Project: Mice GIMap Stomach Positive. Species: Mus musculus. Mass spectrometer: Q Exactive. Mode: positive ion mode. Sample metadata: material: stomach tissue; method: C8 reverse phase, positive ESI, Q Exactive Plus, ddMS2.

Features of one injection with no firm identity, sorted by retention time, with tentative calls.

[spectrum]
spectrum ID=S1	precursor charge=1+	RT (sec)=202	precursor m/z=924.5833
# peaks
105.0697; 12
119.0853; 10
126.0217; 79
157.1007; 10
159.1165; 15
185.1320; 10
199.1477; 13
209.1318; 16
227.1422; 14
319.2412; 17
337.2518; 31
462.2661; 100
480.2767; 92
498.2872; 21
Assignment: Low-mass fragments fit 159.1165 C12H15+, 157.1007 C12H13+, 119.0853 C9H11+, 105.0697 C8H9+. Formula: undetermined. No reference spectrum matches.

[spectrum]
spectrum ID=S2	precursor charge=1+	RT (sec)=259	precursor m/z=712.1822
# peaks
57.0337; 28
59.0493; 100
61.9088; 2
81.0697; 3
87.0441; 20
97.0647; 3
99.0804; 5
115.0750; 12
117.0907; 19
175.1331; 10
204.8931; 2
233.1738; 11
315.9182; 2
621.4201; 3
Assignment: Low-mass fragments fit 117.0907 C6H13O2+, 115.0750 C6H11O2+, 87.0441 C4H7O2+, 59.0493 C3H7O+, 57.0337 C3H5O+. Candidate ion formulas, none certain: C27H39NO19P+ (score 0.29, explains 90%); C32H35NNaO16+ (score 0.22, explains 90%). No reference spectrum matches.

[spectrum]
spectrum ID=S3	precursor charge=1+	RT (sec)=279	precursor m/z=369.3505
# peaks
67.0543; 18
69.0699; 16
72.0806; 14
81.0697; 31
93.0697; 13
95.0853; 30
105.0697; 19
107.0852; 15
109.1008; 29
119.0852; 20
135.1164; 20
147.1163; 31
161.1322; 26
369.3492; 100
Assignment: Low-mass fragments fit 161.1322 C12H17+, 147.1163 C11H15+, 135.1164 C10H15+, 119.0852 C9H11+, 109.1008 C8H13+, 107.0852 C8H11+, 105.0697 C8H9+, 95.0853 C7H11+, 93.0697 C7H9+, 81.0697 C6H9+, 72.0806 C4H10N+, 69.0699 C5H9+, 67.0543 C5H7+. Formula: undetermined. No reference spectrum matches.

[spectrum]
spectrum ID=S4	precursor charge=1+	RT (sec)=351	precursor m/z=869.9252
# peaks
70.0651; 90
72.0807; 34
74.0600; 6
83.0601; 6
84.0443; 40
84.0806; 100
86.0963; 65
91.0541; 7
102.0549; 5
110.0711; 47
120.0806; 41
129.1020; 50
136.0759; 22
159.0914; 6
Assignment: Low-mass fragments fit 159.0914 C10H11N2+, 136.0759 C8H10NO+, 129.1020 C6H13N2O+, 120.0806 C8H10N+, 110.0711 C5H8N3+, 91.0541 C7H7+, 86.0963 C5H12N+, 84.0806 C5H10N+, 84.0443 C4H6NO+, 83.0601 C4H7N2+, 74.0600 C3H8NO+, 72.0807 C4H10N+, 70.0651 C4H8N+. Formula: undetermined. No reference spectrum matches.

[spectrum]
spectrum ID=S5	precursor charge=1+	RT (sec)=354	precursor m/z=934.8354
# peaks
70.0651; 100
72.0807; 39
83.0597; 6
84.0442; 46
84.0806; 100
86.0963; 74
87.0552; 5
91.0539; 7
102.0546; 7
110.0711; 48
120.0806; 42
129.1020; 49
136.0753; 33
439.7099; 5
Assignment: Low-mass fragments fit 136.0753 C8H10NO+, 129.1020 C6H13N2O+, 120.0806 C8H10N+, 110.0711 C5H8N3+, 102.0546 C4H8NO2+, 91.0539 C7H7+, 87.0552 C3H7N2O+, 86.0963 C5H12N+, 84.0806 C5H10N+, 84.0442 C4H6NO+, 83.0597 C4H7N2+, 72.0807 C4H10N+, 70.0651 C4H8N+. Formula: undetermined. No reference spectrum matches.

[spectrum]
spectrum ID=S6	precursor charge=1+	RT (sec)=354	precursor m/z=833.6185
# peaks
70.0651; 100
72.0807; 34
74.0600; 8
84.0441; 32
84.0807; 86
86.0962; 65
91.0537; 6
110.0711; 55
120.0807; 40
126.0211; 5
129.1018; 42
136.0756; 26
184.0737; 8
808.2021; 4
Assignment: Low-mass fragments fit 136.0756 C8H10NO+, 129.1018 C6H13N2O+, 120.0807 C8H10N+, 110.0711 C5H8N3+, 91.0537 C7H7+, 86.0962 C5H12N+, 84.0807 C5H10N+, 84.0441 C4H6NO+, 74.0600 C3H8NO+, 72.0807 C4H10N+, 70.0651 C4H8N+. Formula: undetermined. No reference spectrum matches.

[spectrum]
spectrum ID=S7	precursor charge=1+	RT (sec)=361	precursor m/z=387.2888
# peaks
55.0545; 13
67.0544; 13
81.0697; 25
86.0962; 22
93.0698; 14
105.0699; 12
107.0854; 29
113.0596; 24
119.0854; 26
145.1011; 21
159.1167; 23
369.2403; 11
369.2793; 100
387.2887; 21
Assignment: Neutral losses: H2O to 369.2793. Low-mass fragments fit 159.1167 C12H15+, 145.1011 C11H13+, 119.0854 C9H11+, 113.0596 C6H9O2+, 107.0854 C8H11+, 105.0699 C8H9+, 93.0698 C7H9+, 86.0962 C5H12N+, 81.0697 C6H9+, 67.0544 C5H7+, 55.0545 C4H7+. Formula: undetermined. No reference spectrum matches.

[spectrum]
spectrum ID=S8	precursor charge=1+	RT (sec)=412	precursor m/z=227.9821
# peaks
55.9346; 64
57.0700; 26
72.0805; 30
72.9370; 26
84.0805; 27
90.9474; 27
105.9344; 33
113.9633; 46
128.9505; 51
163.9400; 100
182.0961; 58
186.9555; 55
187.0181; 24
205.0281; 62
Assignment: Probably not a sample metabolite as such: iron adduct ion, FeC6H8N2O4+.
